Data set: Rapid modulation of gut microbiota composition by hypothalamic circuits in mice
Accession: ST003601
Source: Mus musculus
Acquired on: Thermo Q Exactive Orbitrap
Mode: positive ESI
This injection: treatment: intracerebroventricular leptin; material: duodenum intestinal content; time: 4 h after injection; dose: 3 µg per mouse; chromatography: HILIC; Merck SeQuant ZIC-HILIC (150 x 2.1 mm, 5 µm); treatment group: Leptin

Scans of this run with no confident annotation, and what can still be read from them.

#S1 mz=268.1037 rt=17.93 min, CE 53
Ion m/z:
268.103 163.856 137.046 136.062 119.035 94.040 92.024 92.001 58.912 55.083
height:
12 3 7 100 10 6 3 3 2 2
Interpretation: Likely Adenosine, Nc1ncnc2c1ncn2C1OC(CO)C(O)C1O (C10H13N5O4, [M+H]+). Likely class: Purine nucleosides. Estimated probability 0.84.
Peak formulas, by exact mass: m/z 94.040 C4H4N3+ loss of C6H10N2O4; m/z 119.035 C5H3N4+ loss of C5H11NO4; m/z 136.062 C5H6N5+ protonated adenine; m/z 137.046 C5H5N4O+ loss of C5H9NO3; m/z 268.103 C10H14N5O4+ (precursor)
Candidates for C10H13N5O4 [M+H]+, with the chance of each: 84% Adenosine, Nc1ncnc2c1ncn2C1OC(CO)C(O)C1O; 16% not listed

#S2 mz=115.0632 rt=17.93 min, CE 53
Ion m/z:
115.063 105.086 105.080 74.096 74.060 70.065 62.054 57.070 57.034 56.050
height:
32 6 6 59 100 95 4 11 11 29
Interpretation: Low-mass fragments fit 74.060 C3H8NO+, 70.065 C4H8N+, 57.070 C4H9+, 57.034 C3H5O+, 56.050 C3H6N+. Formula: undetermined. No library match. The spectrum may be mixed.

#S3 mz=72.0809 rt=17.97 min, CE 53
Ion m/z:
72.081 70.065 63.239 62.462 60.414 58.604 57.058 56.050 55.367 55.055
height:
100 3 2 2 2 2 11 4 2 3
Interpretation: Ion formula C4H10N+; adduct and structure open. Possibly formed in the source. Estimated probability 1.00.
Peak formulas, by exact mass: m/z 55.055 C4H7+ loss of NH3; m/z 56.050 C3H6N+ loss of CH4; m/z 72.081 C4H10N+ (precursor)

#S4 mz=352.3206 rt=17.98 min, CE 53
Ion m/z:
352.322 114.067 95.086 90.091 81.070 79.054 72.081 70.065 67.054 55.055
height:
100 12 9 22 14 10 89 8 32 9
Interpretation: [M+H]+ of C22H41NO2; a weak lead is 2-(dimethylamino)ethyl (9Z,12Z)-octadeca-9,12-dienoate, CCCCCC=CCC=CCCCCCCCC(=O)OCCN(C)C or something close to it. Likely class: Fatty Acyls. Estimated probability 0.55.
Peak formulas, by exact mass: m/z 55.055 C4H7+; m/z 67.054 C5H7+; m/z 70.065 C4H8N+; m/z 72.081 C4H10N+; m/z 79.054 C6H7+; m/z 81.070 C6H9+; m/z 90.091 C4H12NO+; m/z 95.086 C7H11+; m/z 352.322 C22H42NO2+ (precursor)
Candidates for C22H41NO2 [M+H]+, with the chance of each: 55% 2-(dimethylamino)ethyl (9Z,12Z)-octadeca-9,12-dienoate, CCCCCC=CCC=CCCCCCCCC(=O)OCCN(C)C; 5% N-(1-hydroxybutan-2-yl)octadeca-9,12-dienamide, CCCCCC=CCC=CCCCCCCCC(=O)NC(CC)CO; 40% not listed

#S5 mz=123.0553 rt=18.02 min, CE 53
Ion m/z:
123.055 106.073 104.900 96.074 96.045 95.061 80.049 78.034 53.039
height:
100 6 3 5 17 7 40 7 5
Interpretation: [M+H]+ of C6H6N2O; best candidate, uncertain: Nicotinamide, NC(=O)c1cccnc1. Likely class: Pyridines and derivatives. Estimated probability 0.63.
Peak formulas, by exact mass: m/z 53.039 C4H5+ loss of C2H2N2O; m/z 78.034 C5H4N+ loss of CH3NO; m/z 80.049 C5H6N+ loss of HNCO; m/z 95.061 C5H7N2+ loss of CO; m/z 96.045 C5H6NO+ loss of HCN; m/z 123.055 C6H7N2O+ (precursor)
Candidates for C6H6N2O [M+H]+, with the chance of each: 63% Nicotinamide, NC(=O)c1cccnc1; 37% not listed

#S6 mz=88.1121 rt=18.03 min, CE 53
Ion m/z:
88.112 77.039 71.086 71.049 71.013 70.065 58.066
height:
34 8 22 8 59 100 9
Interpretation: Ion formula C5H14N+; adduct and structure open. The spectrum may be mixed.

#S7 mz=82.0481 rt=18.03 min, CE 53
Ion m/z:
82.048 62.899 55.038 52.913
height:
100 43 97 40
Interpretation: Ion formula C4H5N2+; adduct and structure open. The selected precursor is its M+1 isotope peak.

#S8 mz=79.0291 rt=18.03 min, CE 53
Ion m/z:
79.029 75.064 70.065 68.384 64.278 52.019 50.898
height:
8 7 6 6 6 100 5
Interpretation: Ion C4H3N2+, likely [M+H]+ of C4H2N2; structure open. Estimated probability 0.83.
Peak formulas, by exact mass: m/z 52.019 C3H2N+ loss of HCN; m/z 79.029 C4H3N2+ (precursor)

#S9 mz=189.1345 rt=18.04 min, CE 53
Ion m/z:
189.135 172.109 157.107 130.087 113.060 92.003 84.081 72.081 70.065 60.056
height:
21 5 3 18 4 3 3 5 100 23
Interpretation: [M+H]+ of C7H16N4O2; probably Arginine methyl ester, COC(=O)C(N)CCCN=C(N)N or a near isomer. Likely class: Carboxylic acids and derivatives. Estimated probability 0.81.
Peak formulas, by exact mass: m/z 70.065 C4H8N+ loss of C3H9N3O2; m/z 72.081 C4H10N+ loss of C3H7N3O2; m/z 130.087 C6H12NO2+ loss of CH5N3; m/z 172.109 C7H14N3O2+ loss of NH3; m/z 189.135 C7H17N4O2+ (precursor)

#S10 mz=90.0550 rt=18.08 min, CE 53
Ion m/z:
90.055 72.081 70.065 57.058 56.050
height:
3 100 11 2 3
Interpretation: Ion formula C3H8NO2+; adduct and structure open. Some main peaks are unassigned, so the spectrum may be mixed.

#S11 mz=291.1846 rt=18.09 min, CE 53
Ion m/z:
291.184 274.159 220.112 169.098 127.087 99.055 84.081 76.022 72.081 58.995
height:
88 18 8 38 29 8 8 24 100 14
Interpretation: Precursor loses NH3 to 274.159. Low-mass fragments fit 127.087 C6H11N2O+, 99.055 C4H7N2O+, 84.081 C5H10N+, 72.081 C4H10N+. Candidate ion formulas, none certain: C12H27N4O2S+, score 0.23. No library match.

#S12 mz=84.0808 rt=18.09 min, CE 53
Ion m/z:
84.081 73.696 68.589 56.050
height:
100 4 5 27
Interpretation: Ion C5H10N+, likely [M+H]+ of C5H9N; structure open. This scan alone may not settle the call. Estimated probability 0.82. The spectrum may be mixed.
Peak formulas, by exact mass: m/z 56.050 C3H6N+ loss of C2H4; m/z 84.081 C5H10N+ (precursor)
Candidates for C5H9N [M+H]+, with the chance of each: 29% Pentanenitrile, CCCCC#N; 5% 2-Methylbutyronitrile, CCC(C)C#N; 66% not listed

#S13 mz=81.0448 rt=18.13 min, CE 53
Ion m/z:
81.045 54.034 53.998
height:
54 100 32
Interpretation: Ion C4H5N2+, likely [M+H]+ of C4H4N2; structure open. Estimated probability 0.88.
Peak formulas, by exact mass: m/z 54.034 C3H4N+ loss of HCN; m/z 81.045 C4H5N2+ (precursor)
Candidates for C4H4N2 [M+H]+, with the chance of each: 29% Pyrimidine, c1cncnc1; 7% Pyridazine, c1ccnnc1; 7% Pyrazine, c1cnccn1; 57% not listed

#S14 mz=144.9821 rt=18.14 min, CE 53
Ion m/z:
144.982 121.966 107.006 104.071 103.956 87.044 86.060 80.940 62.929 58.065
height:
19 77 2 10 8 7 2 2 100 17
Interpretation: Likely inorganic or metal-containing ion. This scan alone may not settle the call. Estimated probability 0.78.

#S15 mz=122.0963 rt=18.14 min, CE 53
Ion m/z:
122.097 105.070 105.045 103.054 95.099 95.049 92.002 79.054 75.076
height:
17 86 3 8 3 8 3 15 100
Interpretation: Ion formula C8H12N+; adduct and structure open. Estimated probability 1.00.
Peak formulas, by exact mass: m/z 79.054 C6H7+ loss of C2H5N; m/z 105.070 C8H9+ loss of NH3; m/z 122.097 C8H12N+ (precursor)
